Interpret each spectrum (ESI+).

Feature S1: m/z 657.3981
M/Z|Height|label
86.096|2|
109.100|2|C8H13+
120.080|2|
121.100|3|C9H13+
477.264|2|
481.367|37|C32H49O3+
482.369|11|
495.274|3|
575.236|11|
576.231|4|
593.248|5|
594.240|3|
611.238|3|
613.257|3|
632.295|3|
655.269|5|
655.357|2|
657.396|100|C36H58NaO9+ precursor
-> Ion formula C36H58NaO9+; adduct and structure open. This scan alone may not settle the call. Elutes at 346 s.

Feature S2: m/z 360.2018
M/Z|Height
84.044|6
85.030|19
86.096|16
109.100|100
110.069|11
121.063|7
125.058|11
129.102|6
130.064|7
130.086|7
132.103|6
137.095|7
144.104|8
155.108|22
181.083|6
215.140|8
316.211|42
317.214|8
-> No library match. Formula: undetermined. Neutral losses: CO2 to 316.211. Small ions: 130.086 C6H12NO2+, 130.064 C9H8N+, 129.102 C6H13N2O+, 109.100 C8H13+, 86.096 C5H12N+, 84.044 C4H6NO+. Often a marker: 86.096 (leucine or isoleucine immonium); isomers are possible. Elutes at 154 s.

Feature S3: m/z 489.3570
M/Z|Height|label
119.085|32|C9H11+
121.100|23|C9H13+
133.101|34|C10H13+
145.100|44|C11H13+
147.116|35|C11H15+
149.132|38|C11H17+
159.116|52|C12H15+
161.132|47|C12H17+
173.132|41|C13H17+
175.148|41|C13H19+
177.163|26|C13H21+
187.147|100|C14H19+
189.163|59|C14H21+
201.163|94|C15H21+
207.174|59|C14H23O+
213.163|34|C16H21+
233.153|56|C15H21O2+
247.169|64|C16H23O2+
-> [M+H]+ of C30H48O5; probably euscaphic acid, CC1CCC2(C(=O)O)CCC3(C)C(=CCC4C5(C)CC(O)C(O)C(C)(C)C5CCC43C)C2C1(C)O or a near isomer. Class: Prenol lipids. Elutes at 311 s.
Structure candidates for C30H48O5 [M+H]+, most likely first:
  47% euscaphic acid, CC1CCC2(C(=O)O)CCC3(C)C(=CCC4C5(C)CC(O)C(O)C(C)(C)C5CCC43C)C2C1(C)O
  7% arjunic acid, CC1(C)CCC2(C(=O)O)CCC3(C)C(=CCC4C5(C)CC(O)C(O)C(C)(C)C5CCC43C)C2C1O
  4% CC(C(=O)O)C1(O)CCC2C3=CCC4C5(C)CC(O)C(O)C(C)(C)C5CCC4(C)C3(C)CCC21C
  4% CC1(C)CCC2(C(=O)O)CCC3(C)C(=CCC4C5(C)CC(O)C(O)C(C)(C)C5CCC43C)C2(O)C1
  38% other

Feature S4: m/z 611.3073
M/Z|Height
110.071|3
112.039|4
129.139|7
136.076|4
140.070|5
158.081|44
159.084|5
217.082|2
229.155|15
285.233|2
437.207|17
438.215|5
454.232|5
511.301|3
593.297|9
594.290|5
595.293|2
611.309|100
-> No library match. Candidate ion formulas, none certain: C32H43N4O8+ (82% of fragment height); C35H44N2NaO6+ (82% of fragment height). Neutral losses: H2O to 593.297. Small ions: 158.081 C7H12NO3+, 140.070 C7H10NO2+, 136.076 C8H10NO+, 112.039 C5H6NO2+. Elutes at 183 s.

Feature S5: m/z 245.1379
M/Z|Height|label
91.054|22|C7H7+
93.071|12|
105.069|12|C8H9+
117.070|20|C9H9+
119.085|100|C9H11+
120.090|11|
121.100|71|C9H13+
122.105|9|
131.050|10|
131.086|11|
133.100|36|C10H13+
135.113|16|
137.095|42|C9H13O+
145.100|14|C11H13+
161.095|24|C11H13O+ loss of CH8O4
162.099|9|
163.110|32|C11H15O+ loss of CH6O4
179.105|14|C11H15O2+ loss of CH6O3
-> Ion formula probably C12H21O5+. Elutes at 178 s.

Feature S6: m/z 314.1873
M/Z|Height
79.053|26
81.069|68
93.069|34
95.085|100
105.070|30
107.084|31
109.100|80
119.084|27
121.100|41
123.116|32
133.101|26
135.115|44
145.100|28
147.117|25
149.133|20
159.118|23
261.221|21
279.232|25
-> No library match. Formula: undetermined. Small ions: 149.133 C11H17+, 147.117 C11H15+, 145.100 C11H13+, 135.115 C10H15+, 133.101 C10H13+, 123.116 C9H15+, 121.100 C9H13+, 119.084 C9H11+, 109.100 C8H13+, 107.084 C8H11+, 105.070 C8H9+, 95.085 C7H11+, 93.069 C7H9+, 81.069 C6H9+, 79.053 C6H7+. Elutes at 332 s.

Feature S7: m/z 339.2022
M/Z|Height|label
72.081|11|C4H10N+
102.054|8|C4H8NO2+
110.071|10|C5H8N3+
114.101|18|C5H12N3+
137.060|15|C8H9O2+
162.102|8|C9H12N3+
167.070|100|C9H11O3+
168.073|18|
181.083|9|
188.084|14|
208.096|10|C11H14NO3+
209.081|45|
247.180|16|C15H23N2O+ loss of CH4N2O3
280.154|33|C15H22NO4+ loss of CH5N3
292.204|13|
322.140|23|
322.175|12|C16H24N3O4+ loss of NH3
339.204|19|C16H27N4O4+ precursor
-> Ion formula probably C16H27N4O4+. Elutes at 154 s.

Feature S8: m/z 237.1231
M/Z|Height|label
70.067|9|
72.081|10|C4H10N+
93.068|6|
103.055|9|
105.068|8|
120.080|100|C8H10N+
121.066|21|
131.049|6|C9H7O+
132.079|19|
146.064|6|
149.059|17|C9H9O2+ loss of C3H8N2O
166.085|6|C9H12NO2+ loss of C3H5NO
167.916|6|
192.063|6|
220.134|12|
-> C12H17N2O3+; most likely C12H16N2O3 as [M+H]+. No structure assigned. This scan alone may not settle the call. Elutes at 55 s.

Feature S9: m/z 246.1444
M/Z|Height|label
69.069|7|C5H9+
84.081|9|C5H10N+
85.040|11|C3H5N2O+
86.096|14|C5H12N+
87.056|15|C3H7N2O+
98.023|10|C4H4NO2+
109.063|6|
110.023|76|C5H4NO2+
111.027|6|
113.106|63|C6H13N2+
114.110|6|
124.039|27|C6H6NO2+
141.102|100|C7H13N2O+
155.116|13|C8H15N2O+ loss of C2H5NO3
166.086|43|C9H12NO2+ loss of CH8N2O2
184.048|5|
187.106|13|C8H15N2O3+ loss of C2H5NO
212.090|9|
-> [M+H]+ of C10H19N3O4; a weak lead is Asn-Leu, CC(C)CC(NC(=O)C(N)CC(N)=O)C(=O)O or something close to it. Class: Carboxylic acids and derivatives. Elutes at 34 s.
Structure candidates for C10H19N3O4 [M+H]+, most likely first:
  64% Asn-Leu, CC(C)CC(NC(=O)C(N)CC(N)=O)C(=O)O
  4% Asparaginyl-Isoleucine, CCC(C)C(NC(=O)C(N)CC(N)=O)C(=O)O
  32% other

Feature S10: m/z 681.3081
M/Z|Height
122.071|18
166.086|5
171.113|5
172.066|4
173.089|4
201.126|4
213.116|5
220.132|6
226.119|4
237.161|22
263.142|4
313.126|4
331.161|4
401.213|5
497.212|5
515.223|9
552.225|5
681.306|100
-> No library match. Formula: undetermined. Small ions: 166.086 C9H12NO2+, 122.071 C6H8N3+. Elutes at 191 s.

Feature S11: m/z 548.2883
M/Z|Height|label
126.023|88|
136.076|68|C8H10NO+
146.081|66|C6H12NO3+
208.063|80|C7H14NO4S+
239.176|54|
267.171|40|
269.127|50|
315.132|34|
333.221|54|C24H29O+
351.233|100|C21H35O2S+
357.145|49|
369.242|49|C24H33O3+
385.140|33|
461.169|31|
476.247|75|C26H38NO5S+ loss of H8O4
477.250|33|
494.257|35|C26H40NO6S+ loss of 3 H2O
512.269|35|
-> C26H46NO9S+; most likely C26H45NO9S as [M+H]+. No structure assigned. Class: Steroids and steroid derivatives. Elutes at 209 s.

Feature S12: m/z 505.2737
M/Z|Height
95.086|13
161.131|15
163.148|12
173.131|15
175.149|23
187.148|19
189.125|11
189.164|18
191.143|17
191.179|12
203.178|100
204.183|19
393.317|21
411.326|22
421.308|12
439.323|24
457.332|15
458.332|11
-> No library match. Formula: undetermined. Small ions: 173.131 C13H17+, 163.148 C12H19+, 161.131 C12H17+, 95.086 C7H11+. Elutes at 347 s.

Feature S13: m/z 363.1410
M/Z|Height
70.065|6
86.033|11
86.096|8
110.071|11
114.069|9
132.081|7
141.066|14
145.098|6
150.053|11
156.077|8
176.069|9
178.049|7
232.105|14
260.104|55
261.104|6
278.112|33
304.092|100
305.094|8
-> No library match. Formula: undetermined. Small ions: 132.081 C9H10N+, 86.096 C5H12N+, 70.065 C4H8N+. Elutes at 44 s.

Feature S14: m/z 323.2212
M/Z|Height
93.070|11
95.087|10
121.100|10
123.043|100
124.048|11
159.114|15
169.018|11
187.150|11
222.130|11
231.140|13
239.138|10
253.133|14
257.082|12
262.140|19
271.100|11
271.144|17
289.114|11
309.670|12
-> C19H31O4+; most likely C19H30O4 as [M+H]+. No structure assigned. Some main peaks are unassigned, so the spectrum may be mixed. Elutes at 352 s.

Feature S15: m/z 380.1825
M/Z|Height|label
72.080|10|C4H10N+
84.080|7|C5H10N+
120.080|100|C8H10N+
121.083|5|
167.082|4|
175.095|8|C8H15O4+
190.077|4|
197.081|5|
216.100|5|C13H14NO2+
219.149|19|C13H19N2O+
295.195|5|
-> [M+H]+ of C18H25N3O6; a weak lead is Asp-Val-Phe, CC(C)C(NC(=O)C(N)CC(=O)O)C(=O)NC(Cc1ccccc1)C(=O)O or something close to it. Elutes at 76 s.

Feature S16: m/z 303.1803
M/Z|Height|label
73.065|5|C4H9O+
97.063|5|
105.069|4|C8H9+
107.083|4|
115.075|16|C6H11O2+
119.084|39|C9H11+
121.100|14|C9H13+
133.101|6|C10H13+
159.116|100|C12H15+
160.119|12|
161.132|18|C12H17+
163.111|11|C11H15O+
175.146|8|
185.132|6|C14H17+
189.127|7|C13H17O+
203.143|30|C14H19O+
211.074|4|
221.153|9|C14H21O2+ loss of CH6O4
-> C15H27O6+; most likely C15H26O6 as [M+H]+. No structure assigned. Elutes at 194 s.

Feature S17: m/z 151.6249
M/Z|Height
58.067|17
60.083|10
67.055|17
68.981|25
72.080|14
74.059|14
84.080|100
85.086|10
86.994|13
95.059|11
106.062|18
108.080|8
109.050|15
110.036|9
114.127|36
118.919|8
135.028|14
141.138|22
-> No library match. Formula: undetermined. Elutes at 15 s.

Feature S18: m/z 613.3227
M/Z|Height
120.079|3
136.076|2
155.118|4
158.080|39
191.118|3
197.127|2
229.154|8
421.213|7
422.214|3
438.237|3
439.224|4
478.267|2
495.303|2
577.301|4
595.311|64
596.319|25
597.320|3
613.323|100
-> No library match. Candidate ion formulas, none certain: C32H45N4O8+ (87% of fragment height). Neutral losses: H2O to 595.311. Small ions: 155.118 C8H15N2O+. Elutes at 171 s.

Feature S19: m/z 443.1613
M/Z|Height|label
86.095|7|
114.036|9|C5H8NS+
116.071|6|C5H10NO2+
124.075|6|C7H10NO+
132.046|7|C5H10NOS+
136.075|8|C8H10NO+
142.086|27|C7H12NO2+
159.058|29|C6H11N2OS+
173.128|8|C8H17N2O2+
175.053|9|
183.040|7|
184.075|7|C12H10NO+
184.095|22|C9H14NO3+
243.116|22|
261.126|81|C11H21N2O3S+
262.128|10|
345.185|100|C16H29N2O4S+ loss of H3PO4
346.185|23|
-> C16H32N2O8PS+; most likely C16H31N2O8PS as [M+H]+. No structure assigned. Class: Carboxylic acids and derivatives. Elutes at 210 s.

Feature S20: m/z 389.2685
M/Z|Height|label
105.068|17|C8H9+
107.085|22|C8H11+
119.086|16|C9H11+
133.101|18|C10H13+
135.116|16|C10H15+
145.100|15|C11H13+
147.116|22|C11H15+
159.116|22|C12H15+
161.132|14|C12H17+
175.114|17|
177.127|17|C12H17O+
187.149|15|
197.133|14|
335.236|26|C24H31O+ loss of 3 H2O
353.248|33|
354.252|18|
371.259|30|
389.268|100|C24H37O4+ precursor
-> Ion formula C24H37O4+; adduct and structure open. Class: Steroids and steroid derivatives. Elutes at 308 s.

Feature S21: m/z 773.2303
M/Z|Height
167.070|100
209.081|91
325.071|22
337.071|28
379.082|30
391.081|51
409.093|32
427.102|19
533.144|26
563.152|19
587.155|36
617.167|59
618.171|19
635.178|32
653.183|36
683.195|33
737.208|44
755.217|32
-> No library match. Formula: undetermined. Neutral losses: H2O to 755.217, 2 H2O to 737.208. Elutes at 211 s.

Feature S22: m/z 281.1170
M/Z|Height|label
107.049|100|C7H7O+
133.063|26|C9H9O+
145.065|39|C10H9O+
146.068|13|
149.023|5|C8H5O3+
159.080|7|C11H11O+
161.059|100|C10H9O2+
164.070|6|
175.076|7|
187.075|17|C12H11O2+ loss of C6H6O
191.071|5|
209.093|5|
221.092|10|
239.107|23|C16H15O2+ loss of C2H2O
245.097|6|
263.108|24|
264.111|12|
281.118|18|C18H17O3+ precursor
-> Ion formula C18H17O3+; adduct and structure open. Elutes at 211 s.
Structure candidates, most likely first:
  24% Enterolactone, O=C1OCC(Cc2cccc(O)c2)C1Cc1cccc(O)c1 as [M+H-H2O]+
  9% O=CC(=Cc1ccc(O)cc1)CC=Cc1ccc(O)cc1 as [M+H]+
  67% other

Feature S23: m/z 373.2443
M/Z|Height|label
83.061|15|C4H7N2+
84.044|32|C4H6NO+
84.081|10|C5H10N+
86.096|43|C5H12N+
120.081|17|C8H10N+
129.066|46|C5H9N2O2+
132.101|19|C6H14NO2+
136.075|18|C8H10NO+
141.067|13|
169.133|26|C9H17N2O+
187.007|14|
196.144|100|C10H18N3O+
197.128|64|C10H17N2O2+
205.019|18|
214.153|32|C10H20N3O2+
223.027|17|
243.088|14|
355.233|13|C17H31N4O4+ loss of H2O
-> [M+H]+ of C17H32N4O5; a weak lead is Gln-Leu-Ile, CCC(C)C(NC(=O)C(CC(C)C)NC(=O)C(N)CCC(N)=O)C(=O)O or something close to it. Elutes at 170 s.
Structure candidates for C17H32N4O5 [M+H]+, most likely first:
  13% Gln-Ile-Leu, CCC(C)C(NC(=O)C(N)CCC(N)=O)C(=O)NC(CC(C)C)C(=O)O
  12% Gln-Leu-Leu, CC(C)CC(NC(=O)C(CC(C)C)NC(=O)C(N)CCC(N)=O)C(=O)O
  8% Gln-Leu-Ile, CCC(C)C(NC(=O)C(CC(C)C)NC(=O)C(N)CCC(N)=O)C(=O)O
  6% Gln-Ile-Ile, CCC(C)C(NC(=O)C(NC(=O)C(N)CCC(N)=O)C(C)CC)C(=O)O
  61% other

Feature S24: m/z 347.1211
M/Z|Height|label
84.079|11|
86.096|23|C5H12N+
120.079|37|C8H10N+
121.083|6|
121.101|6|C9H13+
129.103|7|
136.073|7|C6H11NNaO+
144.065|6|C6H10NO3+
156.077|6|C9H11NNa+
166.085|5|C9H12NO2+
182.081|5|C9H12NO3+
192.086|6|C7H14NO5+
213.059|8|
280.064|5|C10H13N2NaO6+•
321.073|6|
329.108|12|C15H18N2NaO5+ loss of H2O
345.136|5|
347.119|100|C15H20N2NaO6+ precursor
-> [M+Na]+ of C15H20N2O6, probably Quinoxalinedione + 2Methyl +, Cc1cc2[nH]c(=O)c(=O)n(CC(O)C(O)C(O)CO)c2cc1C. Class: Diazanaphthalenes. Another ion of the same compound would help confirm this. Elutes at 165 s.

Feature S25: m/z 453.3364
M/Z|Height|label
109.101|26|C8H13+
119.085|26|C9H11+
133.102|30|
135.116|26|C10H15+
147.115|37|C11H15+
149.131|37|
159.117|40|C12H15+
161.132|41|C12H17+
163.147|44|C12H19+
173.132|36|C13H17+
187.148|33|C14H19+
189.163|24|C14H21+
201.163|26|C15H21+
203.180|28|
215.178|26|C16H23+
413.266|100|
414.271|23|
453.336|39|C30H45O3+ precursor
-> Ion formula C30H45O3+; adduct and structure open. Elutes at 337 s.

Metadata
Source: Mus musculus
Instrument: maXis
Sex: female
Health: healthy
Extract: 50% methanol
Material: feces
Treatment: Salmonella infection
Method: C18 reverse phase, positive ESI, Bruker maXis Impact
Time: day 15
Dataset: SEED - Mouse Fecal Samples
